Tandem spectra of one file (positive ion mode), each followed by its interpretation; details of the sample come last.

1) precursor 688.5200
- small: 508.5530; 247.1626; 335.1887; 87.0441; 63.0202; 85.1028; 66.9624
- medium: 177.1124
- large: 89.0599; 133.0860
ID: Likely formula C34H70O12 ([M+NH4]+, ion C34H74NO12+). Estimated probability 0.85. Elutes at 6.8 min.
Fragment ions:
177.1124 C8H17O4+
133.0860 C6H13O3+
89.0599 C4H9O2+
87.0441 C4H7O2+
Chance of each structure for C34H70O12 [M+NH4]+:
CCCCCCCCCCCCOCCOCCOCCOCCOCCOCCOCCOCCOCCOCCOCCO (0.36)
CCCCCCCCCCC(C)OCCOCCOCCOCCOCCOCCOCCOCCOCCOCCOCCO (in silico) (0.04)
something else (0.60)

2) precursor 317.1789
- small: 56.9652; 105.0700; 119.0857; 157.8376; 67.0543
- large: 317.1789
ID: Ion formula probably C17H25N4S+. A better scan would help confirm this. Estimated probability 0.78. Elutes at 6.8 min.
Fragment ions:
317.1789 C17H25N4S+ precursor
119.0857 C9H11+
105.0700 C8H9+
67.0543 C5H7+

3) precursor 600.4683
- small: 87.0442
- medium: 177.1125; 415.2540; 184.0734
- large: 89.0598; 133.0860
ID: [M+NH4]+ of C30H62O10; probably Polidocanol, CCCCCCCCCCCCOCCOCCOCCOCCOCCOCCOCCOCCOCCO or a near isomer. Estimated probability 0.87. Elutes at 6.8 min.
Fragment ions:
415.2540 C18H39O10+
177.1125 C8H17O4+
133.0860 C6H13O3+
89.0598 C4H9O2+
87.0442 C4H7O2+
Chance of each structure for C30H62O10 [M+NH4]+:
Polidocanol, CCCCCCCCCCCCOCCOCCOCCOCCOCCOCCOCCOCCOCCO (0.87)
something else (0.13)

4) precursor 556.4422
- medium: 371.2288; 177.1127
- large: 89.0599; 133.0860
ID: [M+NH4]+ of C28H58O9; probably Octaethylene glycol monododecyl ether, CCCCCCCCCCCCOCCOCCOCCOCCOCCOCCOCCOCCO or a near isomer. Estimated probability 0.75. Elutes at 6.8 min.
Fragment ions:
371.2288 C16H35O9+
177.1127 C8H17O4+
133.0860 C6H13O3+
89.0599 C4H9O2+
Chance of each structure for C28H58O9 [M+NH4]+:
Octaethylene glycol monododecyl ether, CCCCCCCCCCCCOCCOCCOCCOCCOCCOCCOCCOCCO (0.75)
something else (0.25)

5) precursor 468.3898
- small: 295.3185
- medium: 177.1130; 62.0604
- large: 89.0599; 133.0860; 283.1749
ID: Likely formula C24H50O7 ([M+NH4]+, ion C24H54NO7+). Estimated probability 0.89. Elutes at 6.9 min.
Fragment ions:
283.1749 C12H27O7+
Chance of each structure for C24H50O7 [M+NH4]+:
Hexaethylene glycol monododecyl ether, CCCCCCCCCCCCOCCOCCOCCOCCOCCOCCO (0.15)
CCCCCCCCCCC(C)OCCOCCOCCOCCOCCOCCO (in silico) (0.05)
CCCCCCCC(CCCC)OCCOCCOCCOCCOCCOCCO (0.04)
something else (0.76)

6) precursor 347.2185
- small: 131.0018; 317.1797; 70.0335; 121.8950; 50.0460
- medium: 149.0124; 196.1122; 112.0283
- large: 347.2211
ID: Ion formula probably C19H32NaO4+. A better scan would help confirm this. Elutes at 6.9 min.

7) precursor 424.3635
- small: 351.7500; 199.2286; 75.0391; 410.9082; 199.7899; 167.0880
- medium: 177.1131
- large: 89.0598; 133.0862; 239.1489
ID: [M+NH4]+ of C22H46O6; probably Laureth-5, CCCCCCCCCCCCOCCOCCOCCOCCOCCO or a near isomer. Likely class: Organooxygen compounds. Estimated probability 0.76. Elutes at 6.9 min.
Fragment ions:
239.1489 C10H23O6+
Chance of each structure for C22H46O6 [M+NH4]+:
Laureth-5, CCCCCCCCCCCCOCCOCCOCCOCCOCCO (0.48)
CCCCCCCCCCC(C)OCCOCCOCCOCCOCCO (0.17)
CCCCCCCCCC(CC)OCCOCCOCCOCCOCCO (0.09)
CCCCCCCC(CCCC)OCCOCCOCCOCCOCCO (0.04)
something else (0.22)

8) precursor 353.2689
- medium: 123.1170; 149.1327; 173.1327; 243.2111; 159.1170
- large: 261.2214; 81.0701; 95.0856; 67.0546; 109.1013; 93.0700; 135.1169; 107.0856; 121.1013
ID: Tentatively the lipid MG 18:3 (C21H36O4, [M+H]+). Estimated probability 0.57. Elutes at 6.9 min.
Fragment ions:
261.2214 C18H29O+ (C3H8O3 lost)
243.2111 C18H27+
173.1327 C13H17+
159.1170 C12H15+
149.1327 C11H17+
135.1169 C10H15+
123.1170 C9H15+
121.1013 C9H13+
109.1013 C8H13+
107.0856 C8H11+
95.0856 C7H11+
93.0700 C7H9+
81.0701 C6H9+
67.0546 C5H7+

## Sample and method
Sample origin: Mus musculus
Instrument: Q Exactive
Material: ileum
Method: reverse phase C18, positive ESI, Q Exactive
Extract: methanol-water (1:1)
Project: ABX 3D Mouse Plates 1-16
